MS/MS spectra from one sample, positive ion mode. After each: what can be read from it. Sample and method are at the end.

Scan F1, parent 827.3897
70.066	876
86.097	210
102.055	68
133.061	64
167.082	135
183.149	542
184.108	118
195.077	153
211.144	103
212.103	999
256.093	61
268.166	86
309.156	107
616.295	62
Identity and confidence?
Fragments with one fitting formula: 167.082 C8H11N2O2+, 102.055 C4H8NO2+, 86.097 C5H12N+, 70.066 C4H8N+. Often a marker: 86.097 (leucine or isoleucine immonium), 70.066 (proline immonium); isomers are possible. RT 186 s.

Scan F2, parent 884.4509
70.066	644	C4H8N+
86.097	150	C5H12N+
120.081	447	C8H10N+
167.082	143	C8H11N2O2+
183.149	379	C10H19N2O+
184.108	119	C8H14N3O2+
195.077	83	C9H11N2O3+
211.144	102	C11H19N2O2+
212.103	999	C9H14N3O3+
309.156	168	C14H21N4O4+
332.125	74
350.135	106	C16H20N3O6+
394.245	84
422.240	103
Annotation?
Best ion formula, uncertain: C42H62N9O12+. Another ion of the same compound would help confirm this. Estimated probability 0.78. RT 187 s.

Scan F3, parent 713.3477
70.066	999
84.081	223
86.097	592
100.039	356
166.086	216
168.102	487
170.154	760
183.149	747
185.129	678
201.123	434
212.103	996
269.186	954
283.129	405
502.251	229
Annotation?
Fragments with one fitting formula: 170.154 C10H20NO+, 168.102 C9H14NO2+, 100.039 C4H6NO2+, 86.097 C5H12N+, 84.081 C5H10N+, 70.066 C4H8N+. Often a marker: 86.097 (leucine or isoleucine immonium), 84.081 (lysine or pipecolate immonium), 70.066 (proline immonium); isomers are possible. RT 193 s.

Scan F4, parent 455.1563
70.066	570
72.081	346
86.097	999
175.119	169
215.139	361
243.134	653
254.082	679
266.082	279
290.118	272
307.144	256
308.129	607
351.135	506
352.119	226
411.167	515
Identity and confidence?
Formula candidates: C22H23N4O7+, score 0.62. The first would be C22H22N4O7 as [M+H]+. Assuming C22H23N4O7+: fragments: 411.167 C21H23N4O5+, 352.119 C20H18NO5+, 351.135 C20H19N2O4+, 308.129 C19H18NO3+, 307.144 C19H19N2O2+, 290.118 C19H16NO2+, 266.082 C16H12NO3+, 254.082 C15H12NO3+, 175.119 C6H15N4O2+, 86.097 C5H12N+, 72.081 C4H10N+, 70.066 C4H8N+. Losses from the precursor: CO2 to 411.167. RT 180 s.

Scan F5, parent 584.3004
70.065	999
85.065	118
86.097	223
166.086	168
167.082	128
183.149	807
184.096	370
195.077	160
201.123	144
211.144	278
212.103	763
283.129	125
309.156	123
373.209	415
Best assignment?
Fragments with one fitting formula: 167.082 C8H11N2O2+, 166.086 C9H12NO2+, 86.097 C5H12N+, 85.065 C5H9O+, 70.065 C4H8N+. Often a marker: 86.097 (leucine or isoleucine immonium), 70.065 (proline immonium); isomers are possible. RT 190 s.

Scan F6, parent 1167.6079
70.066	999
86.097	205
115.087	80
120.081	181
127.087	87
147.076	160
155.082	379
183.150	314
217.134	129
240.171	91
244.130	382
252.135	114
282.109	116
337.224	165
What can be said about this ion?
Fragments with one fitting formula: 155.082 C7H11N2O2+, 147.076 C5H11N2O3+, 120.081 C8H10N+, 115.087 C5H11N2O+, 86.097 C5H12N+, 70.066 C4H8N+. Often a marker: 120.081 (phenylalanine immonium), 86.097 (leucine or isoleucine immonium), 70.066 (proline immonium); isomers are possible. RT 201 s.

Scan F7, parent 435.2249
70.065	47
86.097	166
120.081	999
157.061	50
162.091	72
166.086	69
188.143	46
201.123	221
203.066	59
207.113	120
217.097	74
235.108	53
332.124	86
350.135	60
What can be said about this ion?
Formula candidates: C21H31N4O6+, score 0.08. Fragments with one fitting formula: 157.061 C6H9N2O3+, 120.081 C8H10N+, 86.097 C5H12N+. Often a marker: 120.081 (phenylalanine immonium), 86.097 (leucine or isoleucine immonium); isomers are possible. RT 193 s.

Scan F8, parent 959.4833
70.065	999	C4H8N+
86.097	278	C5H12N+
120.081	717	C8H10N+
167.082	176	C8H11N2O2+
183.149	688	C10H19N2O+
184.108	150	C8H14N3O2+
195.076	137	C9H11N2O3+
201.124	114	C9H17N2O3+
211.144	375	C11H19N2O2+
212.103	846	C9H14N3O3+
286.176	836	C13H24N3O4+
332.125	152
350.135	226	C16H20N3O6+
497.272	337
Identity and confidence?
Best ion formula, uncertain: C44H67N10O14+. Estimated probability 0.85. RT 190 s.

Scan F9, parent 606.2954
70.065	439	C4H8N+
72.081	128	C4H10N+
116.071	159	C5H10NO2+
120.081	63	C8H10N+
166.086	425	C9H12NO2+
213.124	999	C10H17N2O3+
217.134	89	C13H17N2O+
230.085	72	C10H16NO3S+
245.129	124	C14H17N2O2+
247.111	201
360.192	165
394.180	61
Best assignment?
Likely formula C29H43N5O7S ([M+H]+, ion C29H44N5O7S+). Likely class: Polypeptides. Estimated probability 0.82. RT 188 s.

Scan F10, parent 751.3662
70.065	999	C4H8N+
72.081	279	C4H10N+
120.081	99	C8H10N+
136.076	259	C8H10NO+
166.086	207	C9H12NO2+
169.134	322	C9H17N2O+
181.097	80	C9H13N2O2+
197.129	213	C10H17N2O2+
209.092	89	C10H13N2O3+
233.129	224	C13H17N2O2+
261.124	208	C14H17N2O3+
263.139	348	C14H19N2O3+
326.171	164	C15H24N3O5+
489.235	142	C24H33N4O7+
Annotation?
[M+H]+ of C38H50N6O10; a weak lead is CC(C)C(NC(=O)C1CCCN1C(=O)C(N)Cc1ccc(O)cc1)C(=O)NC(CCC(=O)O)C(=O)N1CCCC1C(=O)NC(Cc1ccccc1)C(=O)O or something close to it. Likely class: Carboxylic acids and derivatives. Estimated probability 0.63. RT 189 s.
Chance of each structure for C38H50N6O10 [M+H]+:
- 0.63 CC(C)C(NC(=O)C1CCCN1C(=O)C(N)Cc1ccc(O)cc1)C(=O)NC(CCC(=O)O)C(=O)N1CCCC1C(=O)NC(Cc1ccccc1)C(=O)O
- 0.37 not listed

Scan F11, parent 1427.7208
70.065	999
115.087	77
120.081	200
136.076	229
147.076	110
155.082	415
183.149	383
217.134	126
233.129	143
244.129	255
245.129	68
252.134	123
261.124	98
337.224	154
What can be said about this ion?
Fragments with one fitting formula: 155.082 C7H11N2O2+, 147.076 C5H11N2O3+, 136.076 C8H10NO+, 120.081 C8H10N+, 115.087 C5H11N2O+, 70.065 C4H8N+. Often a marker: 136.076 (tyrosine immonium), 120.081 (phenylalanine immonium), 70.065 (proline immonium); isomers are possible. RT 215 s.

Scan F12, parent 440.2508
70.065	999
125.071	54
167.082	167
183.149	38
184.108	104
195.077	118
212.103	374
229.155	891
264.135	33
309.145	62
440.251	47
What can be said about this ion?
Formula candidates: C20H34N5O6+, score 0.40. Fragments with one fitting formula: 167.082 C8H11N2O2+, 125.071 C6H9N2O+, 70.065 C4H8N+. Often a marker: 70.065 (proline immonium); isomers are possible. RT 195 s.

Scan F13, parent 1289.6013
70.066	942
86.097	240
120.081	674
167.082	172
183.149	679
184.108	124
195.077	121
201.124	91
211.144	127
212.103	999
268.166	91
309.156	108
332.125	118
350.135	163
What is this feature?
Fragments with one fitting formula: 167.082 C8H11N2O2+, 120.081 C8H10N+, 86.097 C5H12N+, 70.066 C4H8N+. Often a marker: 120.081 (phenylalanine immonium), 86.097 (leucine or isoleucine immonium), 70.066 (proline immonium); isomers are possible. RT 185 s.

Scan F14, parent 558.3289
70.066	820	C4H8N+
72.081	121	C4H10N+
84.081	58	C5H10N+
86.097	109	C5H12N+
98.060	54	C5H8NO+
120.081	66	C8H10N+
126.055	98	C6H8NO2+
129.102	39
171.149	57	C9H19N2O+
175.119	49	C6H15N4O2+
195.113	64	C10H15N2O2+
199.144	55	C10H19N2O2+
263.139	668	C14H19N2O3+
360.192	999	C19H26N3O4+ (C10H18N2O2 lost)
Best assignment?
Likely CC(C)C(N)C(=O)NC(C(=O)N1CCCC1C(=O)N1CCCC1C(=O)NC(Cc1ccccc1)C(=O)O)C(C)C or a close isomer (C29H43N5O6, [M+H]+). Likely class: Polypeptides. Estimated probability 0.77. RT 191 s.
Chance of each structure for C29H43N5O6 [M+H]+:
- 0.77 CC(C)C(N)C(=O)NC(C(=O)N1CCCC1C(=O)N1CCCC1C(=O)NC(Cc1ccccc1)C(=O)O)C(C)C
- 0.23 not listed

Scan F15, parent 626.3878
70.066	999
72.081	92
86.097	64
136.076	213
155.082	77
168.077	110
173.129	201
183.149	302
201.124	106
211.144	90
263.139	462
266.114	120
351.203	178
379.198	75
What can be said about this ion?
Formula candidates: C29H52N7O8+, score 0.14. Fragments with one fitting formula: 173.129 C8H17N2O2+, 168.077 C7H10N3O2+, 155.082 C7H11N2O2+, 136.076 C8H10NO+, 86.097 C5H12N+, 72.081 C4H10N+, 70.066 C4H8N+. Often a marker: 136.076 (tyrosine immonium), 70.066 (proline immonium); isomers are possible. RT 187 s.

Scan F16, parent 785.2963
86.097	785	C5H12N+
87.055	95	C3H7N2O+
120.081	975	C8H10N+
122.027	109	C3H8NO2S+
141.102	139	C7H13N2O+
155.118	248	C8H15N2O+
183.113	312
200.140	999	C9H18N3O2+
221.129	178
228.135	193	C10H18N3O3+
262.119	101	C13H16N3O3+
269.096	192
297.156	100
329.128	128
Best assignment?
Likely formula C32H48N8O11S2 ([M+H]+, ion C32H49N8O11S2+). Estimated probability 0.78. RT 184 s.

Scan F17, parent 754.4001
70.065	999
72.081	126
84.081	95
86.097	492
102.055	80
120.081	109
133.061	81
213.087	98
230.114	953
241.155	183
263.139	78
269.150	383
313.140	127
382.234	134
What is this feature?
Best ion formula, uncertain: C38H60NO14+. This spectrum alone may not be enough to confirm it. RT 205 s.

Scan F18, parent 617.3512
70.066	278	C4H8N+
82.065	285	C5H8N+
84.081	607	C5H10N+
100.039	284	C4H6NO2+
100.076	664	C5H10NO+
102.091	281	C5H12NO+
153.102	338	C8H13N2O+
181.097	792	C9H13N2O2+
199.108	416	C9H15N2O3+
201.124	999	C9H17N2O3+
219.134	715	C9H19N2O4+
301.140	237	C13H21N2O6+
316.151	239	C13H22N3O6+
419.251	393	C18H35N4O7+ (C9H14N2O3 lost)
Identity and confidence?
[M+H]+ of C27H48N6O10; a weak lead is O=C1CCC(=O)N(O)CCCCCNC(=O)CCC(=O)N(O)CCCCCN(O)C(=O)CCC(=O)N(O)CCCCCN1 or something close to it. Estimated probability 0.52. RT 177 s.

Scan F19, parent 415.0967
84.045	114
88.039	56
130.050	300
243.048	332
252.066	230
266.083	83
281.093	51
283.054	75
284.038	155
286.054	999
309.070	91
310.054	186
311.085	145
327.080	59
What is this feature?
Formula candidates: C20H19N2O6S+, score 0.65. The first would be C20H18N2O6S as [M+H]+. Assuming C20H19N2O6S+: main product ions: 327.080 C17H15N2O3S+, 311.085 C17H15N2O2S+, 310.054 C17H12NO3S+, 309.070 C17H13N2O2S+, 286.054 C15H12NO3S+, 284.038 C15H10NO3S+, 283.054 C15H11N2O2S+, 281.093 C16H13N2O3+, 252.066 C15H10NO3+, 243.048 C14H11O2S+, 130.050 C5H8NO3+, 88.039 C3H6NO2+, 84.045 C4H6NO+. Losses from the precursor: C5H7NO3 to 286.054. RT 209 s.

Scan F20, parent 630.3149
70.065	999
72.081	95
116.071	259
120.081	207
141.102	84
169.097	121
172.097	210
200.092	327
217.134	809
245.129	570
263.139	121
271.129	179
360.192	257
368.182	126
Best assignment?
Fragments with one fitting formula: 172.097 C8H14NO3+, 169.097 C8H13N2O2+, 141.102 C7H13N2O+, 120.081 C8H10N+, 116.071 C5H10NO2+, 72.081 C4H10N+, 70.065 C4H8N+. Often a marker: 120.081 (phenylalanine immonium), 70.065 (proline immonium); isomers are possible. RT 212 s.

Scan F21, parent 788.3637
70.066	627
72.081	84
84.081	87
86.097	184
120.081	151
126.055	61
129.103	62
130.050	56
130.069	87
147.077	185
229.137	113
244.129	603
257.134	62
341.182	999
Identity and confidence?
Fragments with one fitting formula: 147.077 C5H11N2O3+, 130.050 C5H8NO3+, 129.103 C6H13N2O+, 126.055 C6H8NO2+, 120.081 C8H10N+, 86.097 C5H12N+, 84.081 C5H10N+, 72.081 C4H10N+, 70.066 C4H8N+. Often a marker: 120.081 (phenylalanine immonium), 86.097 (leucine or isoleucine immonium), 70.066 (proline immonium); isomers are possible. RT 220 s.

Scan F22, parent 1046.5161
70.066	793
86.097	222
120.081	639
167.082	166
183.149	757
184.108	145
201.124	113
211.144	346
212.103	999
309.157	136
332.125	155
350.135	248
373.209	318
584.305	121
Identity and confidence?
Fragments with one fitting formula: 167.082 C8H11N2O2+, 120.081 C8H10N+, 86.097 C5H12N+, 70.066 C4H8N+. Often a marker: 120.081 (phenylalanine immonium), 86.097 (leucine or isoleucine immonium), 70.066 (proline immonium); isomers are possible. RT 187 s.

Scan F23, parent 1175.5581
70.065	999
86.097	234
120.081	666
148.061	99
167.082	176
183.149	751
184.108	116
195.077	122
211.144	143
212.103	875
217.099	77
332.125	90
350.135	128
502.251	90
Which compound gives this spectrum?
Fragments with one fitting formula: 167.082 C8H11N2O2+, 148.061 C5H10NO4+, 120.081 C8H10N+, 86.097 C5H12N+, 70.065 C4H8N+. Often a marker: 120.081 (phenylalanine immonium), 86.097 (leucine or isoleucine immonium), 70.065 (proline immonium); isomers are possible. RT 189 s.

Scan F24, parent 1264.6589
70.065	999	C4H8N+
127.087	83	C6H11N2O+
147.077	128	C5H11N2O3+
155.082	571	C7H11N2O2+
183.149	554	C10H19N2O+
213.087	88	C9H13N2O4+
217.134	220	C13H17N2O+
240.171	97	C12H22N3O2+
244.129	347	C10H18N3O4+
245.129	118	C14H17N2O2+
252.135	187	C12H18N3O3+
282.109	85	C12H16N3O5+
337.224	297	C17H29N4O3+
365.219	86	C18H29N4O4+
Best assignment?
Best ion formula, uncertain: C60H90N13O17+. Estimated probability 0.65. RT 203 s.

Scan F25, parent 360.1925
70.066	999	C4H8N+
98.060	76	C5H8NO+
120.081	34
126.055	93	C6H8NO2+
195.113	39
217.134	42	C13H17N2O+ (C6H9NO3 lost)
263.139	605	C14H19N2O3+ (C5H7NO lost)
360.192	320	precursor
What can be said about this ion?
[M+H]+ of C19H25N3O4; a weak lead is Pro-Pro-Phe, O=C(O)C(Cc1ccccc1)NC(=O)C1CCCN1C(=O)C1CCCN1 or something close to it. Estimated probability 0.52. RT 201 s.
Chance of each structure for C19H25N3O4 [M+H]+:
- 0.46 Pro-Pro-Phe, O=C(O)C(Cc1ccccc1)NC(=O)C1CCCN1C(=O)C1CCCN1
- 0.04 Pro-Phe-Pro, O=C(NC(Cc1ccccc1)C(=O)N1CCCC1C(=O)O)C1CCCN1
- 0.50 not listed

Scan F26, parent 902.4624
70.066	596	C4H8N+
86.097	82	C5H12N+
120.081	378	C8H10N+
167.082	118	C8H11N2O2+
184.108	98	C8H14N3O2+
195.076	80	C9H11N2O3+
201.123	62	C9H17N2O3+
212.103	461	C9H14N3O3+
217.098	46	C12H13N2O2+
229.155	999	C11H21N2O3+
332.125	88	C16H18N3O5+
350.135	127	C16H20N3O6+
435.224	45
440.251	230
Annotation?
[M+H]+ of C42H63N9O13; a weak lead is CCC(C)C(NC(=O)C1CCCN1C(=O)C(CC(N)=O)NC(=O)C1CCCN1C(=O)C(NC(=O)C(CC(=O)O)NC(=O)C(CO)NC(=O)C(N)Cc1ccccc1)C(C)CC)C(=O)O or something close to it. Likely class: Peptidomimetics. Estimated probability 0.51. RT 194 s.
Chance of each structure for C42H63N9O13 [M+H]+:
- 0.28 CCC(C)C(NC(=O)C1CCCN1C(=O)C(CC(N)=O)NC(=O)C1CCCN1C(=O)C(NC(=O)C(CC(=O)O)NC(=O)C(CO)NC(=O)C(N)Cc1ccccc1)C(C)CC)C(=O)O
- 0.03 CCC(C)C(NC(=O)C(CC(=O)O)NC(=O)C(CO)NC(=O)C(N)Cc1ccccc1)C(=O)N1CCCC1C(=O)NC(CC(N)=O)C(=O)N1CCCC1C(=O)NC(CC(C)C)C(=O)O (in silico)
- 0.69 not listed

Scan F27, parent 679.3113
69.034	162	C4H5O+
70.066	999	C4H8N+
86.097	242	C5H12N+
150.055	327	C8H8NO2+
151.063	292	C8H9NO2+•
157.097	140	C7H13N2O2+
175.087	134	C10H11N2O+
183.149	852	C10H19N2O+
203.082	177	C11H11N2O2+
211.144	313	C11H19N2O2+
214.054	362	C9H12NO3S+
221.092	477	C11H13N2O3+
249.091	411
431.230	496
Best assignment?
Likely formula C31H46N6O9S ([M+H]+, ion C31H47N6O9S+). Likely class: Polypeptides. Estimated probability 0.81. RT 177 s.

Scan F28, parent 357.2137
70.066	999	C4H8N+
84.045	129	C4H6NO+
84.081	156	C5H10N+
86.097	290	C5H12N+
102.055	79	C4H8NO2+
120.081	112	C8H10N+
129.102	106	C6H13N2O+
130.050	199	C5H8NO3+
147.077	519	C5H11N2O3+
183.149	748	C10H19N2O+ (C6H10N2O4 lost)
188.144	66	C13H18N+ (C3H11N3O5 lost)
211.144	231	C11H19N2O2+ (C5H10N2O3 lost)
260.161	109	C11H22N3O4+ (C5H7NO lost)
357.215	144	precursor
Annotation?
[M+H]+ of C16H28N4O5; a weak lead is Ile-Pro-Gln, CCC(C)C(N)C(=O)N1CCCC1C(=O)NC(CCC(N)=O)C(=O)O or something close to it. Estimated probability 0.52. RT 184 s.
Chance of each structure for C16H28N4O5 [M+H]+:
- 0.24 Leu-Pro-Gln, CC(C)CC(N)C(=O)N1CCCC1C(=O)NC(CCC(N)=O)C(=O)O
- 0.15 Ile-Pro-Gln, CCC(C)C(N)C(=O)N1CCCC1C(=O)NC(CCC(N)=O)C(=O)O
- 0.61 not listed

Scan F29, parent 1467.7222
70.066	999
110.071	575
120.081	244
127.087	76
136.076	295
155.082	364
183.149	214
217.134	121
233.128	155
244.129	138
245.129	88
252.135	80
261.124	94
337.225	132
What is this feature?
Fragments with one fitting formula: 155.082 C7H11N2O2+, 136.076 C8H10NO+, 127.087 C6H11N2O+, 120.081 C8H10N+, 110.071 C5H8N3+, 70.066 C4H8N+. Often a marker: 136.076 (tyrosine immonium), 120.081 (phenylalanine immonium), 110.071 (histidine immonium); isomers are possible. RT 198 s.

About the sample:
Study organism: Bacteria
Instrument: Q Exactive
Study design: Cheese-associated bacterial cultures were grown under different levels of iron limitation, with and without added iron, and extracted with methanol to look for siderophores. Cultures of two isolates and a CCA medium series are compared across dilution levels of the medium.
Strain: JB182
Title: Cheese culture extracts 20190516
Tags: cheese, bacteria, siderophore
Accession: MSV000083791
